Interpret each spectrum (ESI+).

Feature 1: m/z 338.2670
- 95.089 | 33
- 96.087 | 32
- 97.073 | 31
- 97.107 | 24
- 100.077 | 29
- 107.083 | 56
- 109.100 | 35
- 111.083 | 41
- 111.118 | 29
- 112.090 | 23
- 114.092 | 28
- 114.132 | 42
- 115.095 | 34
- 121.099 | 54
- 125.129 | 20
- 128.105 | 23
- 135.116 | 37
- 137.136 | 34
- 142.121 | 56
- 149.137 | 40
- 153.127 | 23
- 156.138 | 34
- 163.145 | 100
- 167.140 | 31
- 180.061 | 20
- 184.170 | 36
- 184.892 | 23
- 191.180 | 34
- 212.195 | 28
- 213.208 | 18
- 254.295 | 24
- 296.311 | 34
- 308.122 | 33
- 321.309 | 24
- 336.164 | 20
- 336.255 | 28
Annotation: Tentative composition C20H36NO3+. This scan alone may not settle the call. Some main peaks are unassigned, so the spectrum may be mixed. Retention 496 s.

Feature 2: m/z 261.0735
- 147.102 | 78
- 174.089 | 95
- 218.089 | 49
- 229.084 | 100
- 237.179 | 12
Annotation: Tentative composition C12H14NaO5+. Retention 495 s.

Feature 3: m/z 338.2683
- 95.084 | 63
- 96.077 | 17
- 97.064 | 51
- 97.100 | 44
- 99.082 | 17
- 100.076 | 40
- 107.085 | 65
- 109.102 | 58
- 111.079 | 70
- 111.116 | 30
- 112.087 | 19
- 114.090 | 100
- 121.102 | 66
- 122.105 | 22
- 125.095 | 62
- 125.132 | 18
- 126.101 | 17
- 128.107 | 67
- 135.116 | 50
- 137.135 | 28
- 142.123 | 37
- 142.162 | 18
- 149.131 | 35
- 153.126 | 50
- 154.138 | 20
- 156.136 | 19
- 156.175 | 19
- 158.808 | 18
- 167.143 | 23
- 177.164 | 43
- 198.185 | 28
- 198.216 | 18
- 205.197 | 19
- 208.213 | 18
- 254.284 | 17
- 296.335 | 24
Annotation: Main product ions: 121.102 C9H13+, 111.079 C7H11O+, 107.085 C8H11+. Tentative composition C20H36NO3+. Retention 499 s.

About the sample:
Mass spectrometer: maXis
Method: Bruker maXis qTOF, C18, positive ESI, data-dependent MS/MS
Material: 5-(3-Furan-2-yl-acryloyl)-2,2-dimethyl-4,6-dioxo-cyclohexanecarboxylic acid methyl ester
Run type: standard
Extract: methanol
Data set: Pretwick Phytochemical Library (NIH)
